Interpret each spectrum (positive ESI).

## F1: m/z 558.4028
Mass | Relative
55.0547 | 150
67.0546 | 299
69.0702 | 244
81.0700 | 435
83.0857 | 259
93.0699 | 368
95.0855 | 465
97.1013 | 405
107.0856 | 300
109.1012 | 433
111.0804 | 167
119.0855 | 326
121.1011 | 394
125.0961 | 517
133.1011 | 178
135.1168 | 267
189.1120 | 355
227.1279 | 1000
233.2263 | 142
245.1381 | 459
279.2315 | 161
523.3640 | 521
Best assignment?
Tentative composition C30H56NO8+. Eluted at 5.5 min.
Peak formulas, by exact mass: 523.3640 C30H51O7+ loss of H2O + NH3; 279.2315 C18H31O2+; 245.1381 C12H21O5+; 233.2263 C17H29+; 227.1279 C12H19O4+; 189.1120 C9H17O4+; 135.1168 C10H15+; 119.0855 C9H11+; 111.0804 C7H11O+; 109.1012 C8H13+; 107.0856 C8H11+; 97.1013 C7H13+; 95.0855 C7H11+; 93.0699 C7H9+; 83.0857 C6H11+; 81.0700 C6H9+; 69.0702 C5H9+; 67.0546 C5H7+; 55.0547 C4H7+

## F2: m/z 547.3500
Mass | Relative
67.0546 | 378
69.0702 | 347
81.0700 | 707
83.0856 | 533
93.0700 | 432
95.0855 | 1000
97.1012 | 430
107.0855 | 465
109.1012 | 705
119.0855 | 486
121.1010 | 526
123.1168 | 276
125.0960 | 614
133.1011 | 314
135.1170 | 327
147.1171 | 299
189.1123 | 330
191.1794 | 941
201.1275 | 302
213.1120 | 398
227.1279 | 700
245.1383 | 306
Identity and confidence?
By mass alone: 147.1171 C11H15+, 135.1170 C10H15+, 123.1168 C9H15+, 119.0855 C9H11+, 109.1012 C8H13+, 107.0855 C8H11+, 97.1012 C7H13+, 95.0855 C7H11+, 93.0700 C7H9+, 83.0856 C6H11+, 81.0700 C6H9+, 69.0702 C5H9+, 67.0546 C5H7+. Candidate ion formulas, none certain: C28H51O10+, score 0.16. Eluted at 5.5 min.

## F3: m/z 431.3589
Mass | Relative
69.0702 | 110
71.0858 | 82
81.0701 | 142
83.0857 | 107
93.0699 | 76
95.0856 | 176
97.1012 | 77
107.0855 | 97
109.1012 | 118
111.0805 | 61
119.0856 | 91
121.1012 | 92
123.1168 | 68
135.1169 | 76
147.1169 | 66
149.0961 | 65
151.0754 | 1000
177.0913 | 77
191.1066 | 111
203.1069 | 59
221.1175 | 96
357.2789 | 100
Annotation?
By mass alone: 147.1169 C11H15+, 135.1169 C10H15+, 123.1168 C9H15+, 119.0856 C9H11+, 109.1012 C8H13+, 107.0855 C8H11+, 97.1012 C7H13+, 95.0856 C7H11+, 93.0699 C7H9+, 83.0857 C6H11+, 81.0701 C6H9+, 71.0858 C5H11+, 69.0702 C5H9+. Candidate ion formulas, none certain: C22H47N4O4+, score 0.20. Eluted at 5.5 min.

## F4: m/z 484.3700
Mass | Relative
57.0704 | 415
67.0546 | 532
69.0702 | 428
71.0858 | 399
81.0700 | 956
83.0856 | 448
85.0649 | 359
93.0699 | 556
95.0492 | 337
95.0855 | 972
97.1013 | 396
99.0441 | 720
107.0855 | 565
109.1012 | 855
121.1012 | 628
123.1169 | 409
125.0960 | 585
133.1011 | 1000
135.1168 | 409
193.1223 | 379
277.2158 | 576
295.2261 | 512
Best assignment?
By mass alone: 135.1168 C10H15+, 123.1169 C9H15+, 109.1012 C8H13+, 107.0855 C8H11+, 97.1013 C7H13+, 95.0855 C7H11+, 93.0699 C7H9+, 83.0856 C6H11+, 81.0700 C6H9+, 71.0858 C5H11+, 69.0702 C5H9+, 67.0546 C5H7+, 57.0704 C4H9+. Eluted at 5.5 min.

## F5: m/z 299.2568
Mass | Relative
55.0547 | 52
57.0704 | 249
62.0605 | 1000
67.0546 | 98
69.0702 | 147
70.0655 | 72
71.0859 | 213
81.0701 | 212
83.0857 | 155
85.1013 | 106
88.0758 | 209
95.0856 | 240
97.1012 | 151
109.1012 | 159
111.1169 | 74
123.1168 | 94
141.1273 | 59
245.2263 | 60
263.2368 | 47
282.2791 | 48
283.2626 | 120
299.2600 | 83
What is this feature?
Ion formula C18H35O3+; adduct and structure open. Class: Fatty Acyls. Eluted at 5.5 min.
Peak formulas, by exact mass: 299.2600 C18H35O3+ (precursor); 263.2368 C18H31O+ loss of 2 H2O; 245.2263 C18H29+ loss of 3 H2O; 141.1273 C9H17O+; 123.1168 C9H15+; 111.1169 C8H15+; 109.1012 C8H13+; 97.1012 C7H13+; 95.0856 C7H11+; 85.1013 C6H13+; 83.0857 C6H11+; 81.0701 C6H9+; 71.0859 C5H11+; 69.0702 C5H9+; 67.0546 C5H7+; 57.0704 C4H9+; 55.0547 C4H7+
Candidates for C18H34O3 [M+H]+, with the chance of each: 12% 10-Oxooctadecanoic acid, CCCCCCCCC(=O)CCCCCCCCC(=O)O; 7% FA 18:1+1O, CCCCCCCCC1OC1CCCCCCCC(=O)O; 81% other

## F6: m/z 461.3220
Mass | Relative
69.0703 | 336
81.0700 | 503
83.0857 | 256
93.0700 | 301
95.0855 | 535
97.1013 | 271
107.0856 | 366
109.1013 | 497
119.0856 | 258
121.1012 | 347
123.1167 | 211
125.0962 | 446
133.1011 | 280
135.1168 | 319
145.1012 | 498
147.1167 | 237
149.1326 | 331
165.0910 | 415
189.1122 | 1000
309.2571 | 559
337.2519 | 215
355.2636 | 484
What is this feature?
By mass alone: 149.1326 C11H17+, 147.1167 C11H15+, 145.1012 C11H13+, 135.1168 C10H15+, 123.1167 C9H15+, 119.0856 C9H11+, 109.1013 C8H13+, 107.0856 C8H11+, 97.1013 C7H13+, 95.0855 C7H11+, 93.0700 C7H9+, 83.0857 C6H11+, 81.0700 C6H9+, 69.0703 C5H9+. Candidate ion formulas, none certain: C23H45N2O7+, score 0.16. Eluted at 5.5 min.

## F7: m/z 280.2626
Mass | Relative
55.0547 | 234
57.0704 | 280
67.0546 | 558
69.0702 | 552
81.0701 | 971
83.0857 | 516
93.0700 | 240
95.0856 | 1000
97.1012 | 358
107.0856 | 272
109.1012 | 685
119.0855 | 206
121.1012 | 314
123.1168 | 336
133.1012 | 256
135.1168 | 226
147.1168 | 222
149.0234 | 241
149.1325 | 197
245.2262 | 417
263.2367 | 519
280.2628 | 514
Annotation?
A weak lead: FA 18:2 amide, C18H33NO, [M+H]+. Eluted at 5.5 min.
Peak formulas, by exact mass: 280.2628 C18H34NO+ (precursor); 263.2367 C18H31O+ loss of NH3; 245.2262 C18H29+ loss of H2O + NH3; 149.1325 C11H17+; 147.1168 C11H15+; 135.1168 C10H15+; 123.1168 C9H15+; 119.0855 C9H11+; 109.1012 C8H13+; 107.0856 C8H11+; 97.1012 C7H13+; 95.0856 C7H11+; 93.0700 C7H9+; 83.0857 C6H11+; 81.0701 C6H9+; 69.0702 C5H9+; 67.0546 C5H7+; 57.0704 C4H9+; 55.0547 C4H7+

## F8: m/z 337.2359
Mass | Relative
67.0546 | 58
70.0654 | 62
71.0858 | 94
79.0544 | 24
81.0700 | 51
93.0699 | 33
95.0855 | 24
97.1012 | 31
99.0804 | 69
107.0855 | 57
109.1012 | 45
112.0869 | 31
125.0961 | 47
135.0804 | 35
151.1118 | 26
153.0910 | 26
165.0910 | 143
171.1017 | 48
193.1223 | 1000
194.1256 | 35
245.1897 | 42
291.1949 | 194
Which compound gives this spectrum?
A weak lead: FA 18:4;O2 ethyl ester, C20H32O4, [M+H]+. Eluted at 5.5 min.
Peak formulas, by exact mass: 291.1949 C18H27O3+ loss of C2H6O; 245.1897 C17H25O+ loss of C3H8O3; 193.1223 C12H17O2+; 171.1017 C9H15O3+; 165.0910 C10H13O2+; 109.1012 C8H13+; 107.0855 C8H11+; 99.0804 C6H11O+; 81.0700 C6H9+; 71.0858 C5H11+; 67.0546 C5H7+

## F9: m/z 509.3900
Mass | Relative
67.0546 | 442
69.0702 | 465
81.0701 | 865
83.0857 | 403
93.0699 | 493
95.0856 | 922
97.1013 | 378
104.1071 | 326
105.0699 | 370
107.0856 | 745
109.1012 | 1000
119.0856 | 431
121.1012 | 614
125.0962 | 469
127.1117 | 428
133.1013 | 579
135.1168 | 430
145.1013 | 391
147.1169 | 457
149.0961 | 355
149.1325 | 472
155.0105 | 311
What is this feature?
By mass alone: 149.1325 C11H17+, 147.1169 C11H15+, 145.1013 C11H13+, 135.1168 C10H15+, 119.0856 C9H11+, 109.1012 C8H13+, 107.0856 C8H11+, 105.0699 C8H9+, 104.1071 C5H14NO+, 97.1013 C7H13+, 95.0856 C7H11+, 93.0699 C7H9+, 83.0857 C6H11+, 81.0701 C6H9+, 69.0702 C5H9+, 67.0546 C5H7+. Often a marker: 104.1071 (choline); isomers are possible. Eluted at 5.5 min.

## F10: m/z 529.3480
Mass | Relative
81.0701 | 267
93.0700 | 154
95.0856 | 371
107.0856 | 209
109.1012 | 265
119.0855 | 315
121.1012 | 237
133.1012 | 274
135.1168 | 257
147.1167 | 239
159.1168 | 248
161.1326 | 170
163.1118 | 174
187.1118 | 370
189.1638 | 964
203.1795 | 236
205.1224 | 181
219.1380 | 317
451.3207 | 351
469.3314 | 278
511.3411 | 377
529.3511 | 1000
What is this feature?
C30H50NaO6+; most likely C30H50O6 as [M+Na]+. No structure assigned. A better scan would help confirm this. Eluted at 5.5 min.
Peak formulas, by exact mass: 529.3511 C30H50NaO6+ (precursor); 511.3411 C30H48NaO5+ loss of H2O; 219.1380 C14H19O2+; 205.1224 C13H17O2+; 203.1795 C15H23+; 189.1638 C14H21+; 187.1118 C13H15O+; 163.1118 C11H15O+; 161.1326 C12H17+; 159.1168 C12H15+; 147.1167 C11H15+; 135.1168 C10H15+; 119.0855 C9H11+; 109.1012 C8H13+; 107.0856 C8H11+; 95.0856 C7H11+; 93.0700 C7H9+; 81.0701 C6H9+

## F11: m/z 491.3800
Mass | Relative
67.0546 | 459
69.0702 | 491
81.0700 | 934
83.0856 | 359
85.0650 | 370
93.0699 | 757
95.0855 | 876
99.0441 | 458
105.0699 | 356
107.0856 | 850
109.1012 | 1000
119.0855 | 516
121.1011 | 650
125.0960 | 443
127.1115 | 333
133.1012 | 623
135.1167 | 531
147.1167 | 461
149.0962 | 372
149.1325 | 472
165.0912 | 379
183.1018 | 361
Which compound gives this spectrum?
By mass alone: 149.1325 C11H17+, 147.1167 C11H15+, 135.1167 C10H15+, 119.0855 C9H11+, 109.1012 C8H13+, 107.0856 C8H11+, 105.0699 C8H9+, 95.0855 C7H11+, 93.0699 C7H9+, 83.0856 C6H11+, 81.0700 C6H9+, 69.0702 C5H9+, 67.0546 C5H7+. Candidate ion formulas, none certain: C24H51N4O6+, score 0.20. Eluted at 5.6 min.

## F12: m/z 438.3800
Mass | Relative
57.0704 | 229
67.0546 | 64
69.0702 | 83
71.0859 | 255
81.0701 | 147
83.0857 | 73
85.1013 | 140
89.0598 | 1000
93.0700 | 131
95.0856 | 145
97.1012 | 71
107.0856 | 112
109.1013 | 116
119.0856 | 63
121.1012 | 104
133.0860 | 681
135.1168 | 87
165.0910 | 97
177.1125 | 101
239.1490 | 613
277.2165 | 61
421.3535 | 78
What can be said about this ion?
C23H52NO6+; most likely C23H48O6 as [M+NH4]+. No structure assigned. Class: Organooxygen compounds. Eluted at 5.6 min.
Peak formulas, by exact mass: 421.3535 C23H49O6+ loss of NH3; 239.1490 C10H23O6+; 165.0910 C10H13O2+; 135.1168 C10H15+; 119.0856 C9H11+; 109.1013 C8H13+; 107.0856 C8H11+; 97.1012 C7H13+; 95.0856 C7H11+; 93.0700 C7H9+; 85.1013 C6H13+; 83.0857 C6H11+; 81.0701 C6H9+; 71.0859 C5H11+; 69.0702 C5H9+; 67.0546 C5H7+; 57.0704 C4H9+
Candidates for C23H48O6 [M+NH4]+, with the chance of each: 49% 2-[2-[2-[2-(2-tridecoxyethoxy)ethoxy]ethoxy]ethoxy]ethanol, CCCCCCCCCCCCCOCCOCCOCCOCCOCCO; 51% other

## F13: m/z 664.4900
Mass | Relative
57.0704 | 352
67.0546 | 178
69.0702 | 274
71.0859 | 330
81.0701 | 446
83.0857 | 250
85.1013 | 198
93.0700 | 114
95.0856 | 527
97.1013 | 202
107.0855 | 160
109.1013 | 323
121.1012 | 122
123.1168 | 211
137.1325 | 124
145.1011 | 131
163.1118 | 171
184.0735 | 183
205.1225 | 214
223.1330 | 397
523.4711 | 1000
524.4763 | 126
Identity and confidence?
Tentative composition C35H71NO8P+. Class: Glycerophospholipids. Eluted at 5.6 min.
Peak formulas, by exact mass: 523.4711 C33H63O4+; 223.1330 C13H19O3+; 205.1225 C13H17O2+; 184.0735 C5H15NO4P+; 163.1118 C11H15O+; 145.1011 C11H13+; 137.1325 C10H17+; 123.1168 C9H15+; 109.1013 C8H13+; 107.0855 C8H11+; 97.1013 C7H13+; 95.0856 C7H11+; 93.0700 C7H9+; 85.1013 C6H13+; 83.0857 C6H11+; 81.0701 C6H9+; 71.0859 C5H11+; 69.0702 C5H9+; 67.0546 C5H7+; 57.0704 C4H9+

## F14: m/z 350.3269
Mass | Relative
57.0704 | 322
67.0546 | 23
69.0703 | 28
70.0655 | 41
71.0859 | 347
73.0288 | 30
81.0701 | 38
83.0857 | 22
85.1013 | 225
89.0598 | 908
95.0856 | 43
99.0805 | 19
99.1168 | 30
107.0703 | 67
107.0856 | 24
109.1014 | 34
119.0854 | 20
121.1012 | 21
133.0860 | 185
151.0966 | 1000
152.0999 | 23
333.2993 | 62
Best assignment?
[M+NH4]+ of C19H40O4; a weak lead is 2-[2-(2-tridecoxyethoxy)ethoxy]ethanol, CCCCCCCCCCCCCOCCOCCOCCO or something close to it. Class: Organooxygen compounds. Eluted at 5.6 min.
Peak formulas, by exact mass: 333.2993 C19H41O4+ loss of NH3; 151.0966 C6H15O4+; 107.0703 C4H11O3+; 95.0856 C7H11+; 85.1013 C6H13+; 71.0859 C5H11+; 57.0704 C4H9+
Candidates for C19H40O4 [M+NH4]+, with the chance of each: 58% 2-[2-(2-tridecoxyethoxy)ethoxy]ethanol, CCCCCCCCCCCCCOCCOCCOCCO; 7% 2-[2-[2-(11-methyldodecoxy)ethoxy]ethoxy]ethanol, CC(C)CCCCCCCCCCOCCOCCOCCO; 35% other

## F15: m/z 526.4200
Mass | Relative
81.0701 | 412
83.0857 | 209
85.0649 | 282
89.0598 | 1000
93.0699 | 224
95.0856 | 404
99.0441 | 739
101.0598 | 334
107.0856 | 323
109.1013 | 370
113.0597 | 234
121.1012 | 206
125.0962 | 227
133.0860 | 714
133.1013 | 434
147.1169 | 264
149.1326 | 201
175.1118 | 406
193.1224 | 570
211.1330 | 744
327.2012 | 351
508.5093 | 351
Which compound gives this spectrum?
By mass alone: 149.1326 C11H17+, 147.1169 C11H15+, 109.1013 C8H13+, 107.0856 C8H11+, 95.0856 C7H11+, 93.0699 C7H9+, 89.0598 C4H9O2+, 83.0857 C6H11+, 81.0701 C6H9+. Often a marker: 89.0598 (polyethylene glycol unit); isomers are possible. Eluted at 5.6 min.

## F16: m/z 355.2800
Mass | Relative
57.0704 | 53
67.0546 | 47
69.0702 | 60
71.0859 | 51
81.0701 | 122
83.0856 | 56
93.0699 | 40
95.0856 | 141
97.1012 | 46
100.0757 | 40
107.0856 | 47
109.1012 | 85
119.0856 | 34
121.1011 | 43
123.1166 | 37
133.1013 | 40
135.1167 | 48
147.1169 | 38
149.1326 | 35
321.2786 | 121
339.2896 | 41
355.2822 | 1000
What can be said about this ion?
By mass alone: 149.1326 C11H17+, 147.1169 C11H15+, 135.1167 C10H15+, 123.1166 C9H15+, 119.0856 C9H11+, 109.1012 C8H13+, 107.0856 C8H11+, 97.1012 C7H13+, 95.0856 C7H11+, 93.0699 C7H9+, 83.0856 C6H11+, 81.0701 C6H9+, 71.0859 C5H11+, 69.0702 C5H9+, 67.0546 C5H7+, 57.0704 C4H9+. Eluted at 5.6 min.

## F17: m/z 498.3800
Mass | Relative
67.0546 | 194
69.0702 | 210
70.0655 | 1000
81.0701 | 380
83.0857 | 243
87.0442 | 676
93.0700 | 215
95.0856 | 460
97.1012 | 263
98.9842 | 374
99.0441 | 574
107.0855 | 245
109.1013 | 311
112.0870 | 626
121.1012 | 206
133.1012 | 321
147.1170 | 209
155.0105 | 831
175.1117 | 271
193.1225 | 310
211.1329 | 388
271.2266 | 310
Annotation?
By mass alone: 147.1170 C11H15+, 109.1013 C8H13+, 107.0855 C8H11+, 97.1012 C7H13+, 95.0856 C7H11+, 93.0700 C7H9+, 87.0442 C4H7O2+, 83.0857 C6H11+, 81.0701 C6H9+, 70.0655 C4H8N+, 69.0702 C5H9+, 67.0546 C5H7+. Often a marker: 70.0655 (proline immonium); isomers are possible. Eluted at 5.6 min.

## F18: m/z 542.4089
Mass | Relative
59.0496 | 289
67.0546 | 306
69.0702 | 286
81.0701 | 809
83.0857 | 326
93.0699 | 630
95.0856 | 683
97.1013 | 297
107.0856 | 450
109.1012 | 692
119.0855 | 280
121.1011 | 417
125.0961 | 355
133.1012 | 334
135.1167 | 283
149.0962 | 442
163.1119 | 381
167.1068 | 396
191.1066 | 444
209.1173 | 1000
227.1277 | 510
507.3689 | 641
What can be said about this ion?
By mass alone: 135.1167 C10H15+, 119.0855 C9H11+, 109.1012 C8H13+, 107.0856 C8H11+, 97.1013 C7H13+, 95.0856 C7H11+, 93.0699 C7H9+, 83.0857 C6H11+, 81.0701 C6H9+, 69.0702 C5H9+, 67.0546 C5H7+, 59.0496 C3H7O+. Eluted at 5.6 min.

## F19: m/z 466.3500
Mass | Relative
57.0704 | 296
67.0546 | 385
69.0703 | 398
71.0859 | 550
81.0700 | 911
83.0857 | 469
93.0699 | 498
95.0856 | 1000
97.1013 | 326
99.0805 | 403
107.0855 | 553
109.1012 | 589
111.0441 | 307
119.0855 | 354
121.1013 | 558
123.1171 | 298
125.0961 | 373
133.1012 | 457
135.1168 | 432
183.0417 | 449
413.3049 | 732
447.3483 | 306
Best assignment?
By mass alone: 135.1168 C10H15+, 123.1171 C9H15+, 119.0855 C9H11+, 109.1012 C8H13+, 107.0855 C8H11+, 97.1013 C7H13+, 95.0856 C7H11+, 93.0699 C7H9+, 83.0857 C6H11+, 81.0700 C6H9+, 71.0859 C5H11+, 69.0703 C5H9+, 67.0546 C5H7+, 57.0704 C4H9+. Eluted at 5.6 min.

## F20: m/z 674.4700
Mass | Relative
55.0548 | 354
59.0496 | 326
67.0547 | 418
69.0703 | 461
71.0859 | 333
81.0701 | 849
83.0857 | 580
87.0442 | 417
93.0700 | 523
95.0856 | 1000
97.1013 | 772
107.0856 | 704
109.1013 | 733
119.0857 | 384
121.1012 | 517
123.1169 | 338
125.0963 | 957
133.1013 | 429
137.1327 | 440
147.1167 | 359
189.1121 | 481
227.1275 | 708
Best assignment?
By mass alone: 147.1167 C11H15+, 137.1327 C10H17+, 123.1169 C9H15+, 119.0857 C9H11+, 109.1013 C8H13+, 107.0856 C8H11+, 97.1013 C7H13+, 95.0856 C7H11+, 93.0700 C7H9+, 87.0442 C4H7O2+, 83.0857 C6H11+, 81.0701 C6H9+, 71.0859 C5H11+, 69.0703 C5H9+, 67.0547 C5H7+, 59.0496 C3H7O+, 55.0548 C4H7+. Eluted at 5.6 min.

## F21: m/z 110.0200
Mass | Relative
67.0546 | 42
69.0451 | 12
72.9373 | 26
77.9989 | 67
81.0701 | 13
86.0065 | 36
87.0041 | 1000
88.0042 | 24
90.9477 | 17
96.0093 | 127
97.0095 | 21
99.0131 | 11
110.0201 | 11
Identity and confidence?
Probably not a sample metabolite as such: magnesium adduct ion, MgC2H4N3O+. A better scan would help confirm this. Eluted at 5.6 min.

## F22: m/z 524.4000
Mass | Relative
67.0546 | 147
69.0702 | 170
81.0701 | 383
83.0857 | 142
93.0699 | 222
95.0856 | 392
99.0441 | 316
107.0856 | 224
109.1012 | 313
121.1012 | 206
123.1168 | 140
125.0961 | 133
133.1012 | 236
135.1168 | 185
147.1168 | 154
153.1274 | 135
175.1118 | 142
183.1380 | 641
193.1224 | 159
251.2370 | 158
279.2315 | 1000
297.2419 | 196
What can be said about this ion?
By mass alone: 147.1168 C11H15+, 135.1168 C10H15+, 123.1168 C9H15+, 109.1012 C8H13+, 107.0856 C8H11+, 95.0856 C7H11+, 93.0699 C7H9+, 83.0857 C6H11+, 81.0701 C6H9+, 69.0702 C5H9+, 67.0546 C5H7+. Eluted at 5.6 min.

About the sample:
Organism: Homo sapiens
MS platform: Q Exactive
Run details: clinical group: healthy; method: C18 positive ESI, Q Exactive; extract: ethanol-water (9:1); material: feces
Study: Amerindians UrbanizationGradient
Tags: feces, urine, skin, urban
Repository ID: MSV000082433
